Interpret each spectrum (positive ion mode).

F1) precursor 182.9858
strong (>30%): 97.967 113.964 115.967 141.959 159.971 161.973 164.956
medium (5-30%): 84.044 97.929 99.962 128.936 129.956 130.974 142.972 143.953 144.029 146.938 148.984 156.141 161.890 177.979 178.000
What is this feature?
Likely inorganic or metal-containing ion. (p = 0.65). Eluted at 0.9 min.

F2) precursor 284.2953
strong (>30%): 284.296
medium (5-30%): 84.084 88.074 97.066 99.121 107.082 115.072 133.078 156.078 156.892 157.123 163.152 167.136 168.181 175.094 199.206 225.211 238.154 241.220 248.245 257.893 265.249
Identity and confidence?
Best ion formula, uncertain: C18H38NO+. Eluted at 8.0 min.

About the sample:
Source: Montipora capitata
Instrument: maXis
Study design: Untargeted positive-mode LC-MS profiling of a marine tide pool community in Hawaii, sampling corals and surrounding sea water. Samples from Montipora capitata, Montipora flabellata and Porites lobata are compared with day and night water blanks.
Method: positive mode LC-MS, maXis
Dataset: Waiopae Positive LCMS profile
Tags: marine
Repository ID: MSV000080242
